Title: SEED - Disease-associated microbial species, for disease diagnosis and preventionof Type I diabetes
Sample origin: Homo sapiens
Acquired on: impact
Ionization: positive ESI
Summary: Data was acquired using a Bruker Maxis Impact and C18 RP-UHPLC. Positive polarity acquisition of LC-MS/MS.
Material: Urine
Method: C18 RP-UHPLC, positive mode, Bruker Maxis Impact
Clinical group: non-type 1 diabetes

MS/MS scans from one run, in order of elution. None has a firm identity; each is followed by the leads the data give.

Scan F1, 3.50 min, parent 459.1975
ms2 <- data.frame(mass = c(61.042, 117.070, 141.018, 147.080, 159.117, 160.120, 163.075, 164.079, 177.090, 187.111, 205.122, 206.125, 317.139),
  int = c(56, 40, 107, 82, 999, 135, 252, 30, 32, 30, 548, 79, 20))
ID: Best ion formula, uncertain: C20H31N2O10+. This scan alone may not settle the call.
Assigned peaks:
  117.070 = C9H9+
  141.018 = C6H5O4+
  147.080 = C10H11O+
  159.117 = C12H15+
  163.075 = C10H11O2+
  205.122 = C13H17O2+

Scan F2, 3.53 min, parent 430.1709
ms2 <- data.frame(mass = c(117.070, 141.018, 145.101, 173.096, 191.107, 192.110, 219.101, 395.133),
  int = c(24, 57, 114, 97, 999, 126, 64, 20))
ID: Tentatively CC(Cc1ccc(C(C)C(=O)OC2OC(C(=O)O)C(O)C(O)C2O)cc1)C(=O)O or a related isomer (C19H24O10, [M+NH4]+).
Ranked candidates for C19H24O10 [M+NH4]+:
  CC(Cc1ccc(C(C)C(=O)OC2OC(C(=O)O)C(O)C(O)C2O)cc1)C(=O)O (0.17)
  other (0.83)
Assigned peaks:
  141.018 = C6H5O4+
  145.101 = C11H13+
  173.096 = C12H13O+
  191.107 = C12H15O2+
  219.101 = C13H15O3+

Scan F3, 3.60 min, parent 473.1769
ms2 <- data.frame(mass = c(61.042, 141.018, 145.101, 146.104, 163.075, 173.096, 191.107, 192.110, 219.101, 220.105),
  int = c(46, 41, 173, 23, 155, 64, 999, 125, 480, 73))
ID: Best ion formula, uncertain: C23H30NaO9+. This ion alone may not settle the call.
Assigned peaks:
  141.018 = C6H5O4+
  145.101 = C11H13+
  163.075 = C10H11O2+
  173.096 = C12H13O+
  191.107 = C12H15O2+
  219.101 = C13H15O3+

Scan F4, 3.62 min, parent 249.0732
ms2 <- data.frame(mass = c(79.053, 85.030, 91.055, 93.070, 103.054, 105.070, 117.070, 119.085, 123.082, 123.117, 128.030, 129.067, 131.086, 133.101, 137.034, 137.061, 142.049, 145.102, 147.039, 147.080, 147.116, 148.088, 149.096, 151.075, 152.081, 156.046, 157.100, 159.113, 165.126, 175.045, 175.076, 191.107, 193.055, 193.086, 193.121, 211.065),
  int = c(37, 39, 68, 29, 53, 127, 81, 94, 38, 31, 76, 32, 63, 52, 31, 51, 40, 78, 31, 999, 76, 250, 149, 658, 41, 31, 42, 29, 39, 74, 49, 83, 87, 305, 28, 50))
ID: C11H14NaO5+; most likely C11H14O5 as [M+Na]+. No structure assigned. This ion alone may not settle the call.
Assigned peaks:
  91.055 = C7H7+
  103.054 = C8H7+
  105.070 = C8H9+
  117.070 = C9H9+
  119.085 = C9H11+
  131.086 = C10H11+
  137.061 = C8H9O2+
  147.080 = C10H11O+
  148.088 = C10H12O+•
  151.075 = C9H11O2+ (C2H3NaO3 lost)
  175.076 = C11H11O2+ (H3NaO3 lost)

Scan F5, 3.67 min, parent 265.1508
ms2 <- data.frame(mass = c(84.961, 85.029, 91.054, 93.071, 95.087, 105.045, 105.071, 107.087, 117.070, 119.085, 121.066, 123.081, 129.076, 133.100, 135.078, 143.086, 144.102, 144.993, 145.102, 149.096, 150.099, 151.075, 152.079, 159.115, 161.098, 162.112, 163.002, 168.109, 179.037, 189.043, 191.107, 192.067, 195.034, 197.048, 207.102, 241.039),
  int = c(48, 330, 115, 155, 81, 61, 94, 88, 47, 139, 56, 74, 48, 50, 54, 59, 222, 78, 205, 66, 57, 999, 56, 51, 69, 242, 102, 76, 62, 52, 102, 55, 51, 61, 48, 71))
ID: Fragments with one fitting formula: 144.102 C7H14NO2+.

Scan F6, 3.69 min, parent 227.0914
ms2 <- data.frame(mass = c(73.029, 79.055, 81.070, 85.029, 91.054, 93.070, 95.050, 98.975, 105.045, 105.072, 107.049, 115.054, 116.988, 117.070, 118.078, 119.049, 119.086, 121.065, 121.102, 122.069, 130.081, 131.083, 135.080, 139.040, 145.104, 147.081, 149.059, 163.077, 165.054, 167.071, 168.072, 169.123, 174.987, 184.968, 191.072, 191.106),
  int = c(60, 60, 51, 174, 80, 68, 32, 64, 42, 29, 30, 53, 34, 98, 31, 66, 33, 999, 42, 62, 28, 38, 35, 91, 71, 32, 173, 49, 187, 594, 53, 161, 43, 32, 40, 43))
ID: C11H15O5+; most likely C11H14O5 as [M+H]+. No structure assigned. This scan alone may not settle the call.
Ranked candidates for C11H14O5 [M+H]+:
  3-(3-methylfuran-2,5-diyl)-dipropionic acid, Cc1cc(CCC(=O)O)oc1CCC(=O)O (0.38)
  3,4-dimethyl-5-carboxymethyl-2-furanpropanoic acid, Cc1c(CCC(=O)O)oc(CC(=O)O)c1C (0.11)
  other (0.51)
Assigned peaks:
  73.029 = C3H5O2+
  81.070 = C6H9+
  85.029 = C4H5O2+
  91.054 = C7H7+
  93.070 = C7H9+
  115.054 = C9H7+
  117.070 = C9H9+
  119.049 = C8H7O+
  121.065 = C8H9O+
  121.102 = C9H13+
  139.040 = C7H7O3+ (C4H8O2 lost)
  149.059 = C9H9O2+ (C2H6O3 lost)
  165.054 = C9H9O3+ (C2H6O2 lost)
  167.071 = C9H11O3+ (C2H4O2 lost)

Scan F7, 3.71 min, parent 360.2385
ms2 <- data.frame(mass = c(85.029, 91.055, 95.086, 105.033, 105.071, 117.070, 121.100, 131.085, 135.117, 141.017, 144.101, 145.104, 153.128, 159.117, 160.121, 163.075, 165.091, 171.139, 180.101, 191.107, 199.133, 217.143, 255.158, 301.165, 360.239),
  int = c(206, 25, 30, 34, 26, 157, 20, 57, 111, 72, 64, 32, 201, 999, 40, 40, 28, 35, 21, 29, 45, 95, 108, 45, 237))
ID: Best ion formula, uncertain: C18H34NO6+. This scan alone may not settle the call.
Assigned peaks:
  85.029 = C4H5O2+
  117.070 = C9H9+
  131.085 = C10H11+
  135.117 = C10H15+
  141.017 = C6H5O4+
  144.101 = C7H14NO2+
  153.128 = C10H17O+
  159.117 = C12H15+
  199.133 = C11H19O3+
  217.143 = C11H21O4+
  301.165 = C15H25O6+ (C3H9N lost)
  360.239 = C18H34NO6+ (precursor)

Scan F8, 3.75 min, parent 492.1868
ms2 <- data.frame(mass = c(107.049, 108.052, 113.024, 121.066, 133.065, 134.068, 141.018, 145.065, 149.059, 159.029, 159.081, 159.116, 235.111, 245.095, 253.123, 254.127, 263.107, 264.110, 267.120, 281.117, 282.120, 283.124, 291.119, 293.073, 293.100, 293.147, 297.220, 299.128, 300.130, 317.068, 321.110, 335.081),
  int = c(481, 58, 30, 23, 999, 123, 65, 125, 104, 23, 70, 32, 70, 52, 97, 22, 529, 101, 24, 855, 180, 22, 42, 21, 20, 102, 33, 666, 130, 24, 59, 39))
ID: Tentatively Enterolactone 3''-glucuronide, O=C1OCC(Cc2cccc(OC3OC(C(=O)O)C(O)C(O)C3O)c2)C1Cc1cccc(O)c1 or a related isomer (C24H26O10, [M+NH4]+). Class: Lignan glycosides.
Ranked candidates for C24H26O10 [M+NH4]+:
  Enterolactone 3''-glucuronide, O=C1OCC(Cc2cccc(OC3OC(C(=O)O)C(O)C(O)C3O)c2)C1Cc1cccc(O)c1 (0.26)
  Enterolactone 3'-glucuronide, O=C1OCC(Cc2cccc(O)c2)C1Cc1cccc(OC2OC(C(=O)O)C(O)C(O)C2O)c1 (0.24)
  other (0.50)
Assigned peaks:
  107.049 = C7H7O+
  133.065 = C9H9O+
  141.018 = C6H5O4+
  145.065 = C10H9O+
  159.081 = C11H11O+
  235.111 = C17H15O+
  245.095 = C18H13O+
  253.123 = C17H17O2+
  263.107 = C18H15O2+
  281.117 = C18H17O3+
  299.128 = C18H19O4+

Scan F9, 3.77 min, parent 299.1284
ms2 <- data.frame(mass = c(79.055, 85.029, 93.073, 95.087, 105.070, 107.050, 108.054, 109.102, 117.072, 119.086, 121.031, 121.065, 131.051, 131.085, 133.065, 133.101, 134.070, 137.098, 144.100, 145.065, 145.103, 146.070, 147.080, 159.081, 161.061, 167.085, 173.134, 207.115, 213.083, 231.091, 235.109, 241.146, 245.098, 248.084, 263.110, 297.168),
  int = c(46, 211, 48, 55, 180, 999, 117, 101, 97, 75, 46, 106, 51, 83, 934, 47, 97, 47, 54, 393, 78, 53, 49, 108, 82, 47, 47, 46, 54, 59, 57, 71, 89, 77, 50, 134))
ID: [M+H]+ of C18H18O4; probably Enterolactone, O=C1OCC(Cc2cccc(O)c2)C1Cc1cccc(O)c1 or a near isomer.
Ranked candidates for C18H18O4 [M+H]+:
  Enterolactone, O=C1OCC(Cc2cccc(O)c2)C1Cc1cccc(O)c1 (0.14)
  other (0.86)
Assigned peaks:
  79.055 = C6H7+
  85.029 = C4H5O2+
  105.070 = C8H9+
  107.050 = C7H7O+
  109.102 = C8H13+
  119.086 = C9H11+
  121.065 = C8H9O+
  131.085 = C10H11+
  133.065 = C9H9O+
  133.101 = C10H13+
  145.065 = C10H9O+
  147.080 = C10H11O+
  159.081 = C11H11O+
  161.061 = C10H9O2+
  167.085 = C13H11+

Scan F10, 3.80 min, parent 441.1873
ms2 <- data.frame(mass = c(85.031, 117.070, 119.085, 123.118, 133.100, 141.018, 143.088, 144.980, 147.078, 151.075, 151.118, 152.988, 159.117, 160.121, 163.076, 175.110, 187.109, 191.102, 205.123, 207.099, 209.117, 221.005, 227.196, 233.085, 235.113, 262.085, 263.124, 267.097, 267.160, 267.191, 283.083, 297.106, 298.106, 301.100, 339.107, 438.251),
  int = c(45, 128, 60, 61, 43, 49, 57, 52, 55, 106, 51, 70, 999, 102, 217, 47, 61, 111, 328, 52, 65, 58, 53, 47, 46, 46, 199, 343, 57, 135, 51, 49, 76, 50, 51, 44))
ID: Fragments with one fitting formula: 159.117 C12H15+, 117.070 C9H9+. Ranked ion formulas (unconfirmed): C20H29N2O9+ (83% of fragment height).

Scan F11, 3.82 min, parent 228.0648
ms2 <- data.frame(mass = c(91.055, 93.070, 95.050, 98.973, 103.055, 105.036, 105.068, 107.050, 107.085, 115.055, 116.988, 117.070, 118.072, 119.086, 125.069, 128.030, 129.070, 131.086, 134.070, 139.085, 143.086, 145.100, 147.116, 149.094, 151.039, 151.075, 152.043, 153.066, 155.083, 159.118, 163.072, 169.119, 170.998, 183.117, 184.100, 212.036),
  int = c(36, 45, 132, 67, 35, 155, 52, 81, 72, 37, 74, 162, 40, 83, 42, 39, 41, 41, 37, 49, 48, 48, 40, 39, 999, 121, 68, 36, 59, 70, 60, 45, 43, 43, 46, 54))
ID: Fragments with one fitting formula: 119.086 C9H11+, 117.070 C9H9+, 107.050 C7H7O+, 95.050 C6H7O+. Ranked ion formulas (unconfirmed): C13H10NO3+ (33% of fragment height).

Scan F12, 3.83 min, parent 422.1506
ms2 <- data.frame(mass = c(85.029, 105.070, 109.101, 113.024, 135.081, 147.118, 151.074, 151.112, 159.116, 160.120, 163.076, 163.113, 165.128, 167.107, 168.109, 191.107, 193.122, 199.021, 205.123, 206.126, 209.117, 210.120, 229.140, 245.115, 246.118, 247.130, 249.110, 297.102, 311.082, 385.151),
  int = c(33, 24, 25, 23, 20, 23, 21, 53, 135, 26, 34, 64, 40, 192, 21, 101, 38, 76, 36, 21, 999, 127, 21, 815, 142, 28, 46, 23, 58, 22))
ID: Fragments with one fitting formula: 163.113 C11H15O+, 159.116 C12H15+, 151.112 C10H15O+.

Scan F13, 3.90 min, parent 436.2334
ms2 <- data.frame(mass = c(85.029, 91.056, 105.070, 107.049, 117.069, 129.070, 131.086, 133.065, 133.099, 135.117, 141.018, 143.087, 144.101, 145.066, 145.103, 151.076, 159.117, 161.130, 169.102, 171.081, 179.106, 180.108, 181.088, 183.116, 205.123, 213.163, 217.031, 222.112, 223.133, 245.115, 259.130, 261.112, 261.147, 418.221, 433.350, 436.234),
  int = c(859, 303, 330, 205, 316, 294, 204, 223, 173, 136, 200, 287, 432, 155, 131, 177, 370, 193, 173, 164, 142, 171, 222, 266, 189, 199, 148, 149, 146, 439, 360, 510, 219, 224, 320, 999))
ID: Fragments with one fitting formula: 159.117 C12H15+, 143.087 C11H11+, 135.117 C10H15+, 131.086 C10H11+, 129.070 C10H9+, 117.069 C9H9+, 107.049 C7H7O+, 105.070 C8H9+, 85.029 C4H5O2+.

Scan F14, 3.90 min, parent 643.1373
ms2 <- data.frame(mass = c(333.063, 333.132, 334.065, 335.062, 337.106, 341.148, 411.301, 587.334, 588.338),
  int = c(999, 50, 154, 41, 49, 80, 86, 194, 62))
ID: Best ion formula, uncertain: C24H28N8NaO8S2+. This scan alone may not settle the call.

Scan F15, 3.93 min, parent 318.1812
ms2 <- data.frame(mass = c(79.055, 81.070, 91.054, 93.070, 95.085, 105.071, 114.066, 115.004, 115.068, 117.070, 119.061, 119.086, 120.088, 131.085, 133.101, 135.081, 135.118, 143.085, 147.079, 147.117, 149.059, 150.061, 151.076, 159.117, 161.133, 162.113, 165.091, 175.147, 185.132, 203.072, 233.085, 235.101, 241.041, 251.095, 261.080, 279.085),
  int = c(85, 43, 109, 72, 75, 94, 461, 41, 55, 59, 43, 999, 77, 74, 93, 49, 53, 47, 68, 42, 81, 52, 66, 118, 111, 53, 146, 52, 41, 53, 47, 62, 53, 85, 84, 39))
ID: Ranked ion formulas (unconfirmed): C17H24N3O3+ (83% of fragment height). Top candidate: [M+H]+ of C17H23N3O3. Under C17H24N3O3+: fragment formulas: 185.132 C14H17+, 165.091 C10H13O2+, 162.113 C7H16NO3+, 161.133 C12H17+, 159.117 C12H15+, 151.076 C9H11O2+, 149.059 C9H9O2+, 147.117 C11H15+, 143.085 C11H11+, 135.081 C9H11O+, 133.101 C10H13+, 131.085 C10H11+, 119.086 C9H11+, 119.061 C7H7N2+, 117.070 C9H9+, 114.066 C4H8N3O+, 105.071 C8H9+, 95.085 C7H11+, 93.070 C7H9+, 91.054 C7H7+, 81.070 C6H9+.
